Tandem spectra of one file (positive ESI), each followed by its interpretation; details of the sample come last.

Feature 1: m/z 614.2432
strong (>30%): 137.060 [C8H9O2+] 273.112 [C16H17O4+]
medium (5-30%): 85.029 [C4H5O2+] 107.049 [C7H7O+] 145.049 [C6H9O4+] 149.060 [C9H9O2+] 211.096 [C11H15O4+] 255.101 [C16H15O3+]
weak (<5%): 97.029 127.039 161.060 179.070 339.121 399.141
Assignment: C28H40NO14+; most likely C28H36O14 as [M+NH4]+. No structure assigned. Observed at 3.5 min.

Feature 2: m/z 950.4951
strong (>30%): 253.195 [C19H25+] 271.205 [C19H27O+] 433.257 [C25H37O6+] 573.342 [C33H49O8+]
medium (5-30%): 85.029 [C4H5O2+] 127.038 145.050 [C6H9O4+] 165.091 [C10H13O2+] 393.277 [C27H37O2+] 411.289 [C27H39O3+] 591.353 [C33H51O9+]
weak (<5%): 163.060 [C6H11O5+] 240.961 746.802
Assignment: Tentative composition C45H76NO20+. Class: Steroids and steroid derivatives. Observed at 4.3 min.

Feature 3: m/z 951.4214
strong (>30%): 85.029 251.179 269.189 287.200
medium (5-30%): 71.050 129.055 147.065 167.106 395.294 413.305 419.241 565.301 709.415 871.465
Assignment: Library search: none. No confident formula. Losses from the precursor: SO3 to 871.465. Small ions: 129.055 C6H9O3+, 85.029 C4H5O2+, 71.050 C4H7O+. Observed at 4.5 min.

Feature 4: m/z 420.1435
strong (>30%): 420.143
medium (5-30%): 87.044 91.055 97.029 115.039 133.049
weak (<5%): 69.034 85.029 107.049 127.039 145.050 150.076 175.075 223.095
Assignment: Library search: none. Formula candidates: C24H22NO6+ (score 0.87, explains 92%); C16H26N3O8S+ (score 0.11, explains 97%). Assuming C24H22NO6+: fragment formulas: 175.075 C11H11O2+, 150.076 C5H12NO4+, 145.050 C6H9O4+, 133.049 C5H9O4+, 115.039 C5H7O3+, 107.049 C7H7O+, 97.029 C5H5O2+, 91.055 C7H7+, 87.044 C4H7O2+, 85.029 C4H5O2+, 69.034 C4H5O+. Observed at 3.3 min.

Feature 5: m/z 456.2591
strong (>30%): 294.206 [C17H28NO3+] 456.258 [C23H38NO8+ (precursor)]
medium (5-30%): 133.049 [C5H9O4+] 145.085 [C7H13O3+] 225.159 337.136 337.172 418.104
weak (<5%): 75.894 157.955 230.815
Assignment: Tentative composition C23H38NO8+. Observed at 3.4 min.

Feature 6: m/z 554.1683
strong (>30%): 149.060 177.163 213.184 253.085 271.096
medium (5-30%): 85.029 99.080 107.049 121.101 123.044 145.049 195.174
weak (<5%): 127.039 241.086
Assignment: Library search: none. Formula candidates: C25H32NO11S+ (score 0.74, explains 98%). The first would be C25H28O11S as [M+NH4]+. Assuming C25H32NO11S+: assigned ions: 271.096 C16H15O4+, 253.085 C16H13O3+, 241.086 C15H13O3+, 213.184 C13H25O2+, 195.174 C13H23O+, 177.163 C13H21+, 149.060 C9H9O2+, 145.049 C6H9O4+, 123.044 C7H7O2+, 121.101 C9H13+, 107.049 C7H7O+, 99.080 C6H11O+, 85.029 C4H5O2+. Observed at 3.7 min.

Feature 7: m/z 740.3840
strong (>30%): 102.055 [C4H8NO2+] 414.263 [C25H36NO4+] 432.273 [C25H38NO5+] 740.383 [C37H58NO14+ (precursor)]
medium (5-30%): 56.050 [C3H6N+] 85.029 [C4H5O2+] 170.081 [C8H12NO3+] 295.205 [C21H27O+] 313.215 [C21H29O2+] 594.328 [C31H48NO10+]
weak (<5%): 129.054 [C6H9O3+] 229.158 269.190 396.251
Assignment: C37H58NO14+; most likely C37H57NO14 as [M+H]+. No structure assigned. Observed at 4.1 min.

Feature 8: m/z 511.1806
strong (>30%): 313.106 [C18H17O5+] 331.118 [C18H19O6+] 349.127 [C18H21O7+]
medium (5-30%): 85.029 [C4H5O2+] 285.111 337.141 340.191
weak (<5%): 82.876 100.040 163.913 271.097 [C16H15O4+] 297.112 416.727 456.744
Assignment: C24H31O12+; most likely C24H30O12 as [M+H]+. No structure assigned. Observed at 4.4 min.

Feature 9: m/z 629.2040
strong (>30%): 629.203 [C26H38NaO16+ (precursor)]
medium (5-30%): 107.049 [C7H7O+] 133.065 [C9H9O+] 317.083 [C11H18NaO9+] 335.109 [C15H20NaO7+] 467.151 [C20H28NaO11+]
weak (<5%): 129.052 [C4H10NaO3+] 134.068 218.825 227.823 269.118 330.347 468.210
Assignment: Tentative composition C26H38NaO16+. Observed at 4.0 min.

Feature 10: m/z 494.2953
strong (>30%): 314.232 [C17H32NO4+] 332.242 [C17H34NO5+] 494.295 [C23H44NO10+ (precursor)]
medium (5-30%): 85.029 [C4H5O2+] 102.055 [C4H8NO2+] 103.039 [C4H7O3+] 127.039 145.050 [C6H9O4+] 163.060 [C6H11O5+] 296.221 [C17H30NO3+] 332.279 [C18H38NO4+] 337.109 337.146 337.182
Assignment: Tentative composition C23H44NO10+. Observed at 3.4 min.

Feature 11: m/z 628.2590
strong (>30%): 107.049 [C7H7O+] 133.065 [C9H9O+] 269.117 [C17H17O3+]
medium (5-30%): 161.059 [C10H9O2+] 334.258 [C17H36NO5+] 496.310 587.137
weak (<5%): 137.059 [C8H9O2+] 163.075 228.845 316.247 466.295 527.116 569.125
Assignment: C29H42NO14+; most likely C29H38O14 as [M+NH4]+. No structure assigned. Observed at 4.0 min.

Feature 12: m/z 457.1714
strong (>30%): 269.128 [C16H17N2O2+] 315.133 [C17H19N2O4+] 395.123 [C21H19N2O6+ loss of CH6N2O] 412.149 [C21H22N3O6+ loss of CH3NO]
medium (5-30%): 325.118 [C18H17N2O4+] 349.117 [C20H17N2O4+] 353.113 [C19H17N2O5+] 366.144 [C20H20N3O4+ loss of C2H5NO3] 367.128 [C20H19N2O5+ loss of C2H6N2O2] 377.113 [C21H17N2O5+ loss of CH8N2O2] 394.138 [C21H20N3O5+ loss of CH5NO2] 423.118 440.145 [C22H22N3O7+ loss of NH3] 457.170 [C22H25N4O7+ (precursor)]
Assignment: [M+H]+ of C22H24N4O7; a weak lead is NC(=O)CC1NC(=O)C(N)Cc2ccc(O)c(c2)Oc2ccc(cc2)CC(C(=O)O)NC1=O or something close to it. Class: Carboxylic acids and derivatives. Observed at 3.3 min.
Ranked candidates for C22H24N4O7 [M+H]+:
  NC(=O)CC1NC(=O)C(N)Cc2ccc(O)c(c2)Oc2ccc(cc2)CC(C(=O)O)NC1=O 0.24
  NC(=O)CC1NC(=O)C(N)Cc2ccc(O)c(c2)Oc2cccc(c2)CC(C(=O)O)NC1=O 0.24
  something else 0.52

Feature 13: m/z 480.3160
strong (>30%): 97.029 [C5H5O2+] 115.039 [C5H7O3+] 133.049 [C5H9O4+] 151.075 [C9H11O2+] 193.086 [C11H13O3+] 318.263 [C17H36NO4+] 480.316 [C23H46NO9+ (precursor)]
medium (5-30%): 87.044 [C4H7O2+] 150.076 [C5H12NO4+] 169.086 [C9H13O3+] 235.096 [C13H15O4+] 247.096 [C14H15O4+] 265.107 300.253 [C17H34NO3+]
Assignment: Tentative composition C23H46NO9+. Observed at 3.5 min.

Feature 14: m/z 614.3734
strong (>30%): 320.279 [C17H38NO4+] 482.331 [C23H48NO9+] 614.373 [C28H56NO13+ (precursor)]
medium (5-30%): 115.039 [C5H7O3+] 133.049 [C5H9O4+] 284.258 [C17H34NO2+] 302.268 [C17H36NO3+] 362.289 [C19H40NO5+] 452.321 [C22H46NO8+]
weak (<5%): 85.029 87.044 [C4H7O2+] 97.029 [C5H5O2+] 344.279 [C19H38NO4+] 464.321
Assignment: Tentative composition C28H56NO13+. Observed at 4.6 min.
Ranked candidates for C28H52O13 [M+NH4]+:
  COC(=O)CCCCCCCCCCCCCCOC1OC(COC2OC(CO)C(O)C(O)C2O)C(O)C(O)C1O 0.11
  O=C(O)CCCCCCCCCCCCCCCOC1OC(CO)C(O)C(O)C1OC1OC(CO)C(O)C(O)C1O 0.06
  something else 0.83

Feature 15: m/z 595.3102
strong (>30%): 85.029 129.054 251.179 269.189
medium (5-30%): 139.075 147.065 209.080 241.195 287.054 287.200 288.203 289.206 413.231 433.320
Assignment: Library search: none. No confident formula. Small ions: 147.065 C6H11O4+, 129.054 C6H9O3+, 85.029 C4H5O2+. Observed at 4.6 min.

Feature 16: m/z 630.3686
strong (>30%): 318.263 [C17H36NO4+] 336.274 [C17H38NO5+] 498.327 [C23H48NO10+] 630.368 [C28H56NO14+ (precursor)]
medium (5-30%): 115.039 [C5H7O3+] 133.049 [C5H9O4+] 282.244 300.253 [C17H34NO3+] 360.275 [C19H38NO5+] 378.285 [C19H40NO6+] 468.316 [C22H46NO9+] 480.318 [C23H46NO9+]
weak (<5%): 85.029 [C4H5O2+] 127.039
Assignment: Tentative composition C28H56NO14+. Observed at 3.8 min.

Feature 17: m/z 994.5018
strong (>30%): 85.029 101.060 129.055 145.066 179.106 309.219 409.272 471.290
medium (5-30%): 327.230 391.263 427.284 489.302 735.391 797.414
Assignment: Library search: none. No confident formula. Small ions: 129.055 C6H9O3+, 101.060 C5H9O2+, 85.029 C4H5O2+. Observed at 4.4 min.

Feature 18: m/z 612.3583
strong (>30%): 300.253 [C17H34NO3+] 318.264 [C17H36NO4+] 480.316 [C23H46NO9+] 612.357 [C28H54NO13+ (precursor)]
medium (5-30%): 86.092 133.050 [C5H9O4+] 140.174 155.070 [C8H11O3+] 194.129 249.075 [C13H13O5+] 271.097 [C16H15O4+] 409.676
weak (<5%): 83.041
Assignment: Tentative composition C28H54NO13+. Observed at 3.7 min.

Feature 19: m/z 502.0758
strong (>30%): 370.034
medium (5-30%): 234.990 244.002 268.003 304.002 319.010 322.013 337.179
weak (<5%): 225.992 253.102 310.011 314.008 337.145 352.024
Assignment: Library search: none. Formula candidates: C18H20N3O12S+ (score 0.10, explains 86%). Losses from the precursor: C5H8O4 to 370.034, C6H12O6 to 322.013. Observed at 3.0 min.

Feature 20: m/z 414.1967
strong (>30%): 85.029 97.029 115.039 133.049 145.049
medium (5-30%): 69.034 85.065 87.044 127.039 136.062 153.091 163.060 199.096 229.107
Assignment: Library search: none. No confident formula. Small ions: 136.062 C5H6N5+, 133.049 C5H9O4+, 115.039 C5H7O3+, 97.029 C5H5O2+, 87.044 C4H7O2+, 85.065 C5H9O+, 85.029 C4H5O2+. Possible markers: 136.062 (protonated adenine). Observed at 2.3 min.

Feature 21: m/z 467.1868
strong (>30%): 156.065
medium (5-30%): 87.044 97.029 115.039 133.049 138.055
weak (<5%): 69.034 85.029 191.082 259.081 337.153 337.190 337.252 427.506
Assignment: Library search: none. Formula candidates: C18H31N2O12+ (score 0.80, explains 75%). The first would be C18H30N2O12 as [M+H]+. Assuming C18H31N2O12+: fragments: 156.065 C7H10NO3+, 138.055 C7H8NO2+, 133.049 C5H9O4+, 115.039 C5H7O3+, 97.029 C5H5O2+, 87.044 C4H7O2+. Observed at 2.7 min.

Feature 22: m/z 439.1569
strong (>30%): 165.091 [C10H13O2+] 439.155 [C19H28NaO10+ (precursor)]
medium (5-30%): 123.117 [C9H15+] 165.078 205.123 [C13H17O2+]
weak (<5%): 52.971 109.101 [C8H13+] 176.201 179.110
Assignment: C19H28NaO10+; most likely C19H28O10 as [M+Na]+. No structure assigned. This scan alone may not settle the call. Observed at 4.2 min.

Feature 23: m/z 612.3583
strong (>30%): 318.263 [C17H36NO4+] 480.316 [C23H46NO9+] 612.358 [C28H54NO13+ (precursor)]
medium (5-30%): 115.039 [C5H7O3+] 133.049 [C5H9O4+] 282.242 [C17H32NO2+] 300.253 [C17H34NO3+] 360.274 [C19H38NO5+] 450.305 [C22H44NO8+]
weak (<5%): 85.029 [C4H5O2+] 87.044 [C4H7O2+] 97.029 [C5H5O2+] 342.264 [C19H36NO4+] 462.305 [C23H44NO8+]
Assignment: C28H54NO13+; most likely C28H53NO13 as [M+H]+. No structure assigned. Observed at 4.5 min.

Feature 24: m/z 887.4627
strong (>30%): 251.179 [C19H23+] 269.189 [C19H25O+] 287.200 [C19H27O2+]
medium (5-30%): 73.029 [C3H5O2+] 85.029 [C4H5O2+] 97.029 [C5H5O2+] 115.039 [C5H7O3+] 115.075 [C6H11O2+] 281.225 [C21H29+] 395.295 [C27H39O2+] 413.305 [C27H41O3+] 725.407 [C38H61O13+]
weak (<5%): 145.049 [C6H9O4+] 167.106 [C10H15O2+]
Assignment: C44H71O18+; most likely C44H70O18 as [M+H]+. No structure assigned. Observed at 4.4 min.

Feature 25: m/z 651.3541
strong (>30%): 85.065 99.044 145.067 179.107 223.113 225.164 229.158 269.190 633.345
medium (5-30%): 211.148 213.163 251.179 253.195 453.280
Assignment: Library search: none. No confident formula. Losses from the precursor: H2O to 633.345. Small ions: 99.044 C5H7O2+, 85.065 C5H9O+. Observed at 4.4 min.

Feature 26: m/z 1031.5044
strong (>30%): 85.029 [C4H5O2+] 251.179 [C19H23+] 269.189 [C19H25O+] 287.200 [C19H27O2+]
medium (5-30%): 97.029 [C5H5O2+] 127.039 129.054 [C6H9O3+] 145.049 [C6H9O4+] 147.065 [C6H11O4+] 165.091 [C10H13O2+] 393.278 [C27H37O2+] 411.289 [C27H39O3+] 429.299 [C27H41O4+] 707.397 [C38H59O12+]
Assignment: [M+H-H2O]+ of C50H80O23; a weak lead is Ruscoside, C=C(CCC1(O)OC2CC3C4CC=C5CC(OC6OCC(O)C(O)C6OC6OC(C)C(O)C(OC7OC(CO)C(O)C(O)C7O)C6O)CC(O)C5(C)C4CCC3(C)C2C1C)COC1OC(CO)C(O)C(O)C1O or something close to it. Class: Steroids and steroid derivatives. Observed at 4.4 min.

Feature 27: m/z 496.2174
strong (>30%): 225.075 [C11H13O5+]
medium (5-30%): 177.054 [C10H9O3+] 179.070 [C10H11O3+] 209.080 [C11H13O4+] 316.247 334.258
weak (<5%): 102.055 149.060 165.054 181.086 191.070 195.065 298.237 385.127
Assignment: C24H34NO10+; most likely C24H30O10 as [M+NH4]+. No structure assigned. Observed at 4.2 min.

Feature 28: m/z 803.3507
strong (>30%): 251.179 [C19H23+] 269.189 [C19H25O+] 419.242 [C24H35O6+]
medium (5-30%): 85.029 [C4H5O2+] 127.039 165.091 [C10H13O2+] 271.205 [C19H27O+] 287.200 [C19H27O2+] 367.158 [C19H27O5S+] 383.221 [C24H31O4+] 393.280 411.289 [C27H39O3+] 561.342 [C32H49O8+] 723.391
Assignment: Tentative composition C38H59O16S+. Observed at 4.5 min.

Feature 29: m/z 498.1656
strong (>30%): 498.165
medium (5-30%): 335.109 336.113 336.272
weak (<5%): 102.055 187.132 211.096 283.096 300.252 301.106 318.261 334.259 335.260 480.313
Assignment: Ion formula C21H30NaO12+; adduct and structure open. The selected precursor is its M+1 isotope peak. Observed at 4.1 min.

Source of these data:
Organism or sample type: Ruscus aculeatus
Acquired on: Orbitrap Fusion
Run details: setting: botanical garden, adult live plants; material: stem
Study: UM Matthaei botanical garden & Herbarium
Keywords: Plant peptides
Accession: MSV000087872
